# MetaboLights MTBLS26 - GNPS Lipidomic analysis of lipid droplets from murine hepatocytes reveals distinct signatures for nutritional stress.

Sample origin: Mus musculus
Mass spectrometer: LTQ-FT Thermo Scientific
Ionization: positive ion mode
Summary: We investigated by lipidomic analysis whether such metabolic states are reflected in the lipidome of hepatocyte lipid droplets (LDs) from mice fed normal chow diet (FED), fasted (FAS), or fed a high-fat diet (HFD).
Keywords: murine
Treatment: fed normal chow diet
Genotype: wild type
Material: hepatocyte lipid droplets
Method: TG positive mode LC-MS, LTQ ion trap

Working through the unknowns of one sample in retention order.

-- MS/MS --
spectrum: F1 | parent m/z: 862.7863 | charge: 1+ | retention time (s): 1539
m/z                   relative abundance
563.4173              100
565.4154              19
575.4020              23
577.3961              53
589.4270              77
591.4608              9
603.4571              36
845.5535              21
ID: Ion formula probably C54H104NO6+. A better scan would help confirm this. Much of the strong signal is not assigned to this ion.

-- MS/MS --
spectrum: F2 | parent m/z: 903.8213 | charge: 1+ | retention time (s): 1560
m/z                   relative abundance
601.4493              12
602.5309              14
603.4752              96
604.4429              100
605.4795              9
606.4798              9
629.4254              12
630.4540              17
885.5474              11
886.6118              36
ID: Ion formula probably C57H108NO6+. The selected precursor is its M+1 isotope peak.

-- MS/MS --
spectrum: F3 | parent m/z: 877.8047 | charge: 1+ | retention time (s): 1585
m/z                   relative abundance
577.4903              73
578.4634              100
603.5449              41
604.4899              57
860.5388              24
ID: Ion formula probably C55H106NO6+. The selected precursor is its M+1 isotope peak.

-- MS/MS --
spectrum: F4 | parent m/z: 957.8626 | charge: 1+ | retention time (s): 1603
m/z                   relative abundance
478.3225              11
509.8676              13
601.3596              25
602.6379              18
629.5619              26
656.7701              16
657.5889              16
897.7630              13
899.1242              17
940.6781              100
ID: Ion formula probably C61H114NO6+. The selected precursor is its M+1 isotope peak.

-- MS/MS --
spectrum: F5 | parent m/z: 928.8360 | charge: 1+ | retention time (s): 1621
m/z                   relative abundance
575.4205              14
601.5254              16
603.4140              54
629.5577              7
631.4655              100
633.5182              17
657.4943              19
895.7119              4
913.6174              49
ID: Ion formula probably C59H110NO6+. Much of the strong signal is not assigned to this ion.

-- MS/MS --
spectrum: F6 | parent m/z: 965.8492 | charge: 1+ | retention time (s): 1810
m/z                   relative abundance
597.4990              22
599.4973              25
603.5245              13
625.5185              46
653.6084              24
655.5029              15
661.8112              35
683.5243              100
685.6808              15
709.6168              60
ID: C63H113O6+; most likely C63H112O6 as [M+H]+. No structure assigned.
Peaks: 709.6168 = C47H81O4+; 685.6808 = C47H89O2+; 683.5243 = C43H71O6+; 653.6084 = C41H81O5+; 625.5185 = C41H69O4+

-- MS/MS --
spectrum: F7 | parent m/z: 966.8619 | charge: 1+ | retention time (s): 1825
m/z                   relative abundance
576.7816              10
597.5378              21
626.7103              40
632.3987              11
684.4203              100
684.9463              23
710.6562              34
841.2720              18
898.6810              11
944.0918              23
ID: Ion formula probably C63H113O6+. The selected precursor is its M+1 isotope peak.

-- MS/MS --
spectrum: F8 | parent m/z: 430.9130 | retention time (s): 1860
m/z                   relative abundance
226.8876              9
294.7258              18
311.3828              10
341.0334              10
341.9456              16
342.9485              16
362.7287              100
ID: Reads as inorganic or metal-containing ion.
